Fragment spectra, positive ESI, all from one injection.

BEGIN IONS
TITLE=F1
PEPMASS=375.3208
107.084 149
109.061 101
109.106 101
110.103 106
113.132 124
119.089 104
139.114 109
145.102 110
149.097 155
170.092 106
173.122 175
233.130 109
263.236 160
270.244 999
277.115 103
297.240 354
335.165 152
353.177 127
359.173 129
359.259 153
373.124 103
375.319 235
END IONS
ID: By mass alone: 170.092 C7H12N3O2+, 145.102 C11H13+, 113.132 C8H17+. Observed at 322 s.

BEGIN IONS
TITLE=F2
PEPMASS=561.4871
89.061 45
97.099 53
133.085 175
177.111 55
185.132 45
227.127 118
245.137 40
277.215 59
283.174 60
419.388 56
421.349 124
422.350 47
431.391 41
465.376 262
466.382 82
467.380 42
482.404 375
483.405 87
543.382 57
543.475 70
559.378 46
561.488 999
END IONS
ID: Losses from the precursor: H2O to 543.475. By mass alone: 89.061 C4H9O2+. Observed at 385 s.

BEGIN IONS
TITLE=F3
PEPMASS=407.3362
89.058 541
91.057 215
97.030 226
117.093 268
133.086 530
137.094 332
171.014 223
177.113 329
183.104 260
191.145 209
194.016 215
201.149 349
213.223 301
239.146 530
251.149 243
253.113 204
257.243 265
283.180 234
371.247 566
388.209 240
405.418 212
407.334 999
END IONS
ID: Best ion formula, uncertain: C22H47O6+. This scan alone may not settle the call. Much of the strong signal is not assigned to this ion. Observed at 349 s.

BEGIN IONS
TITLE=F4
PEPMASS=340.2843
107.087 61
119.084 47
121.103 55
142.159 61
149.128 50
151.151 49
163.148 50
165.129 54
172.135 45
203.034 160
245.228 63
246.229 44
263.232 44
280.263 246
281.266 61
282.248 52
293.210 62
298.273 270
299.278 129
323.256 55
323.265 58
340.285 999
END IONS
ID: Best ion formula, uncertain: C20H38NO3+. Observed at 424 s.

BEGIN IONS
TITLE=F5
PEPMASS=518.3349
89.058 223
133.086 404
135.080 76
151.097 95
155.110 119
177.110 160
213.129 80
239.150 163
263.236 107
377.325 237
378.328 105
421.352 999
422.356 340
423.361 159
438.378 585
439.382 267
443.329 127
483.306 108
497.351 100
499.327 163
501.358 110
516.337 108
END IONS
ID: [M+NH4]+ of C23H48O9S; a weak lead is CCCCCCCCCCCCCOCCOCCOCCOCCOCCOS(=O)(=O)O or something close to it. Observed at 380 s.

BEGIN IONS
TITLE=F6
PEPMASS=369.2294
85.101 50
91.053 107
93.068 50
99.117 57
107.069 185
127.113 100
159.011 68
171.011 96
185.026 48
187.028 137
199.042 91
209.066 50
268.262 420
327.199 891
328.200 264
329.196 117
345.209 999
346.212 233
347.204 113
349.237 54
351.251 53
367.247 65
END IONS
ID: By mass alone: 107.069 C4H11O3+, 99.117 C7H15+, 91.053 C7H7+. Observed at 343 s.

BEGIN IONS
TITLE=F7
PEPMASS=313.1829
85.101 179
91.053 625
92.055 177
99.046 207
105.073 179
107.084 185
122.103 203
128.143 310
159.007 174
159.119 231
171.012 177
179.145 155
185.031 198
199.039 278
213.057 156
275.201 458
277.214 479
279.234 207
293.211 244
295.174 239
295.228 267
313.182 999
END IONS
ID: By mass alone: 128.143 C8H18N+, 85.101 C6H13+. Observed at 309 s.

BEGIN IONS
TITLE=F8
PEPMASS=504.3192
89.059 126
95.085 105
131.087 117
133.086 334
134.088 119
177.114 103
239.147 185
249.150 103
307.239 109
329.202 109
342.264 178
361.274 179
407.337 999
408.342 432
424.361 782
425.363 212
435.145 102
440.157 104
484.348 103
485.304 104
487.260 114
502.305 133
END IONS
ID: Best ion formula, uncertain: C22H50NO9S+. This scan alone may not settle the call. Observed at 349 s.

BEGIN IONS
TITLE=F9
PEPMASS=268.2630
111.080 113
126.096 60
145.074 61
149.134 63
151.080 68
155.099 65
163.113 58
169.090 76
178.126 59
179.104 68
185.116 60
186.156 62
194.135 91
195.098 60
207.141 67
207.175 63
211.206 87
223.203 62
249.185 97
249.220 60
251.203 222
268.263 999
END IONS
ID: No annotation. Observed at 337 s.

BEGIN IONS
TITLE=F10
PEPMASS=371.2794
85.069 115
125.130 91
135.117 90 C10H15+
141.127 80 C9H17O+
149.138 78
153.127 173 C10H17O+
163.116 80
165.161 77
171.101 103 C9H15O3+
181.120 107
181.153 168
183.139 211 C11H19O2+
203.186 81
251.237 113 C17H31O+
261.223 81
279.232 425 C18H31O2+
280.234 195
353.269 999 C21H37O4+
354.271 205
355.279 83
369.288 84
371.282 121 C21H39O5+ precursor
END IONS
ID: Best ion formula, uncertain: C21H39O5+. Observed at 379 s.

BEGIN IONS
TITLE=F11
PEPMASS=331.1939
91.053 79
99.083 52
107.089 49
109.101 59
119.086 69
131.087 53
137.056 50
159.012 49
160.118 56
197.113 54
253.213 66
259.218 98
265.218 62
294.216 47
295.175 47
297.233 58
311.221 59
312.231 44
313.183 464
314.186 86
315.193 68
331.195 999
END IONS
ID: Losses from the precursor: H2O to 313.183. By mass alone: 131.087 C10H11+, 119.086 C9H11+, 109.101 C8H13+. Tentative formulas, best first: C17H31O4S+, score 0.31. Observed at 313 s.

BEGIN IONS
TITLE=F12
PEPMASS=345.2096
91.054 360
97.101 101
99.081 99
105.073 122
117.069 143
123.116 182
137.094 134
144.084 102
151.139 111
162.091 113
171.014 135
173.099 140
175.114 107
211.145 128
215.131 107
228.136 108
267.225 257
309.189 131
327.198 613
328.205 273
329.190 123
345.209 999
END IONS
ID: Losses from the precursor: H2O to 327.198, 2 H2O to 309.189. By mass alone: 123.116 C9H15+, 99.081 C6H11O+, 97.101 C7H13+, 91.054 C7H7+. Possible markers: 91.054 (benzyl or tropylium). Observed at 332 s.

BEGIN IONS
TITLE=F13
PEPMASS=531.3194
89.061 227
97.064 121 C6H9O+
133.087 265 C6H13O3+
135.119 104
149.093 102
157.086 84 C8H13O3+
161.058 97
175.150 94
177.112 184 C8H17O4+
227.128 180 C12H19O4+
245.135 160 C16H21S+
257.249 129 C16H33O2+
283.176 242 C12H27O7+
451.362 999 C24H51O7+
452.365 293
473.294 96
493.318 104
497.334 85 C24H49O10+
511.337 86
528.328 120
528.367 103
529.311 106
END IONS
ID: [M+H]+ of C24H50O10S; a weak lead is CCCCCCCCCCCCOCCOCCOCCOCCOCCOCCOS(=O)(=O)O or something close to it. This scan alone may not settle the call. Observed at 343 s.
Structure candidates for C24H50O10S [M+H]+, most likely first: CCCCCCCCCCCCOCCOCCOCCOCCOCCOCCOS(=O)(=O)O: 59% | something else: 41%

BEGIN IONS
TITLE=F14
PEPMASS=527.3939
115.077 53
125.097 180 C8H13O+
135.118 59
171.101 197 C9H15O3+
189.113 246 C9H17O4+
227.128 999 C12H19O4+
228.129 79
243.122 93 C12H19O5+
245.139 887 C12H21O5+
246.144 144
247.139 145
265.253 99 C18H33O+
339.290 731 C21H39O3+
340.291 211
341.271 58
509.383 541 C30H53O6+
510.384 315
511.385 69
524.361 54
524.601 85
525.378 134
527.387 137
END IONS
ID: Best ion formula, uncertain: C30H55O7+. Observed at 489 s.

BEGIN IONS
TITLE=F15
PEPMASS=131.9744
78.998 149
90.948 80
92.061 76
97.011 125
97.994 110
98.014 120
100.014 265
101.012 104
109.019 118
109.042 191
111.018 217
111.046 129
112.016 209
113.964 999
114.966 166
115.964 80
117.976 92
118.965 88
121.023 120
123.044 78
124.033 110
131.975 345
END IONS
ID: Reads as inorganic or metal-containing ion. This scan alone may not settle the call. Observed at 601 s.

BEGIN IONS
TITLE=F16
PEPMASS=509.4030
83.085 87 C6H11+
85.100 107
89.060 322
113.133 90 C8H17+
127.146 113
133.086 742
177.112 296
183.209 199
221.138 86
229.145 115 C12H21O4+
239.151 105
255.231 96 C16H31O2+
265.164 94 C12H25O6+
271.261 287
315.291 169 C19H39O3+
327.202 332 C14H31O8+
328.203 86
337.271 94
429.293 98
491.375 115
507.333 157
509.403 999 C27H57O8+ precursor
END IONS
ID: Ion C27H57O8+, likely [M+H]+ of C27H56O8; structure open. Observed at 435 s.
Structure candidates for C27H56O8 [M+H]+, most likely first: CCCCCCCCCCCCCOCCOCCOCCOCCOCCOCCOCCO: 27% | CC(C)CCCCCCCCCCOCCOCCOCCOCCOCCOCCOCCO: 11% | something else: 62%

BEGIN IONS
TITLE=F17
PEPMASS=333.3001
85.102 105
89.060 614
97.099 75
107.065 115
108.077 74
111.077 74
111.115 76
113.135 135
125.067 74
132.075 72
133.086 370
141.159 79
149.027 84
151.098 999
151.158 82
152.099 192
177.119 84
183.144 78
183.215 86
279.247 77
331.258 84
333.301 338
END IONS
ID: Ion C19H41O4+, likely [M+H]+ of C19H40O4; structure open. Observed at 357 s.

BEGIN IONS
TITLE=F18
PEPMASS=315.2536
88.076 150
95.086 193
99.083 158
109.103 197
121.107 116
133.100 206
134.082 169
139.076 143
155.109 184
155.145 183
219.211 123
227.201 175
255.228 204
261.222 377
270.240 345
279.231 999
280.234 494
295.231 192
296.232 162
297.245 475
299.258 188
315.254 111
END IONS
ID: The ion is C18H35O4+. Observed at 362 s.

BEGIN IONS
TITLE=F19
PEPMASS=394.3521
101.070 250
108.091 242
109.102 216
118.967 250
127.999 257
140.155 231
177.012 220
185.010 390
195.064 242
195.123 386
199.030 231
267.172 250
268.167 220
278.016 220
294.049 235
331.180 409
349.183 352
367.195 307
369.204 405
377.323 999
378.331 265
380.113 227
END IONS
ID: Losses from the precursor: NH3 to 377.323. By mass alone: 101.070 C4H9N2O+. Observed at 598 s.

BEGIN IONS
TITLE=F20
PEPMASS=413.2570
89.060 150 C4H9O2+
133.086 136 C6H13O3+
151.097 803 C6H15O4+
152.099 49
333.300 999 C19H41O4+
334.304 236
END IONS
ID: [M+H]+ of C19H40O7S; a weak lead is 2-[2-(2-tridecoxyethoxy)ethoxy]ethyl hydrogen sulfate, CCCCCCCCCCCCCOCCOCCOCCOS(=O)(=O)O or something close to it. Observed at 354 s.
Structure candidates for C19H40O7S [M+H]+, most likely first: 2-[2-(2-tridecoxyethoxy)ethoxy]ethyl hydrogen sulfate, CCCCCCCCCCCCCOCCOCCOCCOS(=O)(=O)O: 59% | something else: 41%

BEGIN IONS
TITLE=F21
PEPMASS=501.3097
89.060 85 C4H9O2+
133.086 124 C6H13O3+
177.111 44 C8H17O4+
239.149 159 C10H23O6+
240.153 33
313.216 39
315.290 39
421.353 999 C23H49O6+
422.357 273
END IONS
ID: [M+H]+ of C23H48O9S; a weak lead is CCCCCCCCCCCCCOCCOCCOCCOCCOCCOS(=O)(=O)O or something close to it. Likely class: Organic sulfuric acids and derivatives. Observed at 378 s.
Structure candidates for C23H48O9S [M+H]+, most likely first: CCCCCCCCCCCCCOCCOCCOCCOCCOCCOS(=O)(=O)O: 62% | something else: 38%

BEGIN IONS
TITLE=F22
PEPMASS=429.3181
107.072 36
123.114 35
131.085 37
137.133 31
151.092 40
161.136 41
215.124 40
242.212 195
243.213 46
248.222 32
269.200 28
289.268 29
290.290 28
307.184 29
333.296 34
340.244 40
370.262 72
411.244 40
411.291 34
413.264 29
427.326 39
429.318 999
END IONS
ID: By mass alone: 137.133 C10H17+. Observed at 349 s.

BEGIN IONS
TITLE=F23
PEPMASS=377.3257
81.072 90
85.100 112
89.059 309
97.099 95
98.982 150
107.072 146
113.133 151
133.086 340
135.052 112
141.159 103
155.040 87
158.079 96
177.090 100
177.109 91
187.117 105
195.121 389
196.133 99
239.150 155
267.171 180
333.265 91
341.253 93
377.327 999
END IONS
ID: By mass alone: 113.133 C8H17+, 89.059 C4H9O2+, 85.100 C6H13+. Possible markers: 89.059 (polyethylene glycol unit). Observed at 364 s.

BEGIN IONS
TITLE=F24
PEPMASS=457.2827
89.060 100 C4H9O2+
95.086 44 C7H11+
113.132 38
119.087 41
133.086 148 C6H13O3+
137.093 40
159.119 42
177.112 55 C8H17O4+
183.205 38
195.122 402 C8H19O5+
196.124 71
200.173 35
215.145 46
249.145 38
271.258 44
352.257 34
377.325 999 C21H45O5+
378.327 325
379.332 72
438.273 34
441.340 57
455.340 34
END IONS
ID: [M+H]+ of C21H44O8S; a weak lead is CCCCCCCCCCCCCOCCOCCOCCOCCOS(=O)(=O)O or something close to it. Observed at 355 s.
Structure candidates for C21H44O8S [M+H]+, most likely first: CCCCCCCCCCCCCOCCOCCOCCOCCOS(=O)(=O)O: 60% | something else: 40%

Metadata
Listed for the study as a whole: Homo sapiens, environmental samples
MS platform: maXis
Preparation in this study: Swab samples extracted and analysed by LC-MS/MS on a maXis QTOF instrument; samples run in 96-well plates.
Material: house wall surface
Title: Amazon skin and environmental samples
MassIVE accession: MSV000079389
